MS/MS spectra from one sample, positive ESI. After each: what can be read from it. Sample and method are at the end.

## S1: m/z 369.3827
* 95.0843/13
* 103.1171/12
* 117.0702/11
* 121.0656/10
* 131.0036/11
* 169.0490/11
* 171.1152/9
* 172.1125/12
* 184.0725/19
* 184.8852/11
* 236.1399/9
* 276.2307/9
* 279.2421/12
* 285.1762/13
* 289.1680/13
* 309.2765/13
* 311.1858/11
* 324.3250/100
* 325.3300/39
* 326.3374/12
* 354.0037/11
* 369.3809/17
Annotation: C23H49N2O+; most likely C23H48N2O as [M+H]+. No structure assigned. It comes off at 7.9 min.

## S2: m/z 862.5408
* 45.0273/10
* 129.0497/10
* 133.0960/9
* 149.1063/10
* 155.0161/10
* 184.0721/100
* 185.0763/9
* 235.0719/10 = C9H16O5P+
* 244.1675/10
* 313.2645/29
* 314.2687/9
* 439.1834/10
* 491.3322/11
* 562.3283/12 = C28H51O9P+•
* 665.6512/11
* 674.2230/10
* 677.5667/10 = C42H78O4P+
* 688.3044/9
* 746.4493/11 = C42H67O9P+•
* 826.5935/11
* 860.7653/12
* 862.5417/15 = precursor
Annotation: Ion formula probably C44H81NO13P+. This scan alone may not settle the call. Estimated probability 0.75. It comes off at 7.7 min.

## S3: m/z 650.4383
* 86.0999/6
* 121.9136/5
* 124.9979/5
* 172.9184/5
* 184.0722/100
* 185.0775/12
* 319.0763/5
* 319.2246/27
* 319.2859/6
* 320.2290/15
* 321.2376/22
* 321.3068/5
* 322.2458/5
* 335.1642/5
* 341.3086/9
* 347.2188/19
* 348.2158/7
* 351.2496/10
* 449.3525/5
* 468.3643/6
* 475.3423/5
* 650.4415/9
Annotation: Ion formula probably C33H65NO9P+. This scan alone may not settle the call. It comes off at 7.9 min.

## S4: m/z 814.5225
* 104.1086/14
* 131.0879/10
* 135.0826/10
* 184.0724/100
* 185.0756/12
* 201.0920/11 = C13H13O2+
* 244.1242/14
* 263.2332/10
* 341.3123/14
* 411.2157/11
* 462.7370/10
* 655.5181/11
* 656.5080/11 = C37H70NO8+
* 671.4726/14
* 715.9733/13
* 742.4039/10
* 757.4172/11
* 758.4242/12
* 794.4961/15
* 812.5136/18
* 812.6159/10
* 814.5176/13 = precursor
Annotation: Ion formula probably C43H77NO11P+. Estimated probability 0.77. It comes off at 8.2 min.

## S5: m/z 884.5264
* 127.0054/7
* 155.0264/7
* 184.0737/100
* 185.0773/12
* 341.3044/9 = C21H41O3+
* 395.3053/9
* 478.3337/12 = C31H44NO3+
* 508.7354/7
* 517.8552/7
* 531.3043/7
* 557.9917/8
* 620.5981/7
* 692.4635/7 = C39H67NO7P+
* 762.3336/7
* 825.4604/8
* 848.5085/10 = C46H75NO11P+ loss of 2 H2O
* 850.5239/12
* 866.5156/10 = C46H77NO12P+ loss of H2O
* 868.5217/7
* 870.5800/9
* 882.5101/8
* 884.5342/18 = precursor
Annotation: Ion formula probably C46H79NO13P+. Estimated probability 0.54. It comes off at 7.7 min.

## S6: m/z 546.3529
* 47.0191/9
* 65.8902/11
* 97.0992/9
* 104.1058/38
* 134.1002/9
* 146.9815/35 = C2H5NaO4P+
* 155.0162/9
* 159.0631/9 = C5H12NaO4+
* 192.1423/9
* 213.1696/11
* 293.1299/10
* 301.1395/12 = C11H26O7P+
* 341.3022/31
* 388.3401/10 = C22H46NO4+
* 390.2895/10
* 443.2577/13
* 487.2777/100 = C23H45NaO7P+ loss of C3H9N
* 488.2798/27
* 489.2883/16
* 489.3313/9
* 496.2092/9
* 546.3521/9 = precursor
Annotation: A weak lead: LPC 18:0, C26H54NO7P, [M+Na]+. Estimated probability 0.65. It comes off at 7.5 min.

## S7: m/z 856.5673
* 68.0490/8 = C4H6N+
* 95.0419/8
* 96.9271/7
* 141.0646/9
* 184.0727/100
* 185.0785/18
* 259.1712/8
* 274.0749/7
* 274.0979/10
* 285.0695/9
* 377.2700/7 = C23H37O4+
* 475.2608/8
* 499.3369/9 = C24H52O8P+
* 777.5061/7 = C44H74O9P+ loss of C2H9NO2
* 793.4693/8
* 797.5060/7
* 818.5402/8
* 836.5361/9
* 838.5642/18 = C46H81NO10P+ loss of H2O
* 852.5480/10
* 854.5563/20
* 856.5709/25 = precursor
Annotation: Ion formula probably C46H83NO11P+. Estimated probability 0.89. It comes off at 8.1 min.

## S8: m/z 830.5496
* 86.0941/6
* 155.0114/7
* 168.8115/5
* 184.0732/100
* 185.0796/24
* 185.9790/6 = C2H5NO7P+
* 186.0697/5
* 270.2051/5 = C15H28NO3+
* 340.2935/5
* 342.2971/6
* 438.1349/5
* 457.6501/5
* 458.3264/5
* 515.2437/5 = C25H40O9P+
* 647.4788/6 = C39H68O5P+
* 726.4212/5
* 812.5318/6
* 812.6041/5
* 813.5110/11
* 813.5588/8
* 828.5322/11
* 830.5577/27 = precursor
Annotation: Ion formula probably C44H81NO11P+. Estimated probability 0.57. It comes off at 8.1 min.

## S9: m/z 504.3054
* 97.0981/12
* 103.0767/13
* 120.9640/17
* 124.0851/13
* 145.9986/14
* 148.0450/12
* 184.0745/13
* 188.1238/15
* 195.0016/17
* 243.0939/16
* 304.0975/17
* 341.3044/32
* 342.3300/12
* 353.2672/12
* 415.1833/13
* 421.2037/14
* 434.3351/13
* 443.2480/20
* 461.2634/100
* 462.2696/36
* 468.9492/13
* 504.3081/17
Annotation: Likely the lipid LPE 18:0 (C23H48NO7P, [M+Na]+). It comes off at 7.4 min.

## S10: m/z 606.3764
* 46.9809/6
* 86.0933/6
* 102.0539/6 = C4H8NO2+
* 151.1474/6 = C11H19+
* 163.1515/7
* 184.0730/100
* 184.1093/6 = C6H19NO3P+
* 185.0755/14
* 216.9269/6
* 242.2850/6 = C16H36N+
* 251.1246/6
* 253.1447/6 = C14H21O4+
* 307.2323/7
* 339.2892/18 = C21H39O3+
* 345.1284/6
* 349.2427/6
* 447.3542/6
* 448.3513/8
* 467.3320/7
* 469.2979/7
* 478.3437/8 = C28H49NO3P+
* 531.9127/6
Annotation: Ion formula probably C30H57NO9P+. Class: Glycerophospholipids. Estimated probability 0.83. It comes off at 7.4 min.

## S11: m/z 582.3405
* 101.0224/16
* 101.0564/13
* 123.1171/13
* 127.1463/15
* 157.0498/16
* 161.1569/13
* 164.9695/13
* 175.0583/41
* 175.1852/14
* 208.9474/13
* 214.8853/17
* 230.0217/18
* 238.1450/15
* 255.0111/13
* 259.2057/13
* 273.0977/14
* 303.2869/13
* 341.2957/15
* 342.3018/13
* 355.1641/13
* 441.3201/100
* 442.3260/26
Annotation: Losses from the precursor: C2H8NO4P to 441.3201. Fragments with one fitting formula: 123.1171 C9H15+. Formula: undetermined. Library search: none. It comes off at 7.6 min.

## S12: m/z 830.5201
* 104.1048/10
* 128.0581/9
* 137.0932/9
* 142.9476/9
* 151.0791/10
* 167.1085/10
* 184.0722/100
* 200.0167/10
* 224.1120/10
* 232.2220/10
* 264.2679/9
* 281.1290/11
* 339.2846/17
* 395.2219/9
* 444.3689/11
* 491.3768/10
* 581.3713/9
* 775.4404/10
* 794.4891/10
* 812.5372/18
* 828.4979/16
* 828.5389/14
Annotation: Formula: undetermined. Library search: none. It comes off at 7.5 min.

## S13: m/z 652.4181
* 124.9946/8
* 125.0191/11
* 126.0079/9
* 155.0111/8 = C3H8O5P+
* 169.0928/9
* 183.0194/10 = C8H8O3P+
* 184.0734/100
* 185.0802/8 = C9H13O4+
* 186.0221/8
* 186.0768/8
* 188.0938/9
* 201.0749/9 = C9H13O5+
* 207.0179/10
* 312.9274/9
* 317.2016/13
* 339.1864/17
* 341.3094/16 = C24H39N+•
* 341.3608/8
* 349.2291/14
* 350.2455/9 = C17H37NO4P+
* 351.2412/10
* 423.1847/10
Annotation: Likely the lipid PS 26:0 (C32H62NO10P, [M+H]+). Estimated probability 0.74. It comes off at 7.3 min.

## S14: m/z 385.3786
* 47.9712/9
* 81.0679/8
* 83.0850/9 = C6H11+
* 84.0809/13 = C5H10N+
* 95.0843/9
* 97.1011/9 = C7H13+
* 109.0986/11
* 129.1061/9
* 135.1126/12 = C5H15N2O2+
* 166.0616/8
* 218.0557/9
* 231.0147/9
* 245.1532/9
* 268.0946/8
* 303.2627/8
* 314.8328/9
* 322.2549/10
* 324.3243/100 = C21H42NO+ loss of C2H7NO
* 324.3852/9
* 325.3311/32
* 326.3448/10
* 357.0021/8
Annotation: C23H49N2O2+; most likely C23H48N2O2 as [M+H]+. No structure assigned. Estimated probability 0.71. It comes off at 7.8 min.
Candidates for C23H48N2O2 [M+H]+, with the chance of each: N,N-dimethyl-3-(octadecanoylamino)propan-1-amine oxide, CCCCCCCCCCCCCCCCCC(=O)NCCC[N+](C)(C)[O-], p=28%; N-[3-(1-hydroxyethylamino)propyl]octadecanamide, CCCCCCCCCCCCCCCCCC(=O)NCCCNC(C)O, p=4%; CC(C)CCCCCCCCCCCCCCC(=O)NCCC[N+](C)(C)[O-], p=4%; N-[3-(2-hydroxyethylamino)propyl]octadecanamide, CCCCCCCCCCCCCCCCCC(=O)NCCCNCCO, p=3%; something else, p=61%

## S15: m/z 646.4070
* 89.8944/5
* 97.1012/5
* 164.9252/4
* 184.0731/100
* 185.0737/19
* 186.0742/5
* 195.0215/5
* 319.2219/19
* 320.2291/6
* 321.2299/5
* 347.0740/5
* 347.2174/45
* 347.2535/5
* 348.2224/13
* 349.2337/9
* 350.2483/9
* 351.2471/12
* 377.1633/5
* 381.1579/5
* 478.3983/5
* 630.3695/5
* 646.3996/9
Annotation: Ion formula probably C33H61NO9P+. This scan alone may not settle the call. It comes off at 7.6 min.

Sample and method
Organism: Mus musculus
Acquired on: maXis
Preparation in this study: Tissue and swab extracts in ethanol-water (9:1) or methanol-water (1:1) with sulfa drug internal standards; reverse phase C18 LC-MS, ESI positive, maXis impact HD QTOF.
Health: healthy
Genotype: specific pathogen free
Extract: ethanol-water (9:1)
Method: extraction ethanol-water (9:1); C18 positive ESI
Sex: female
Title: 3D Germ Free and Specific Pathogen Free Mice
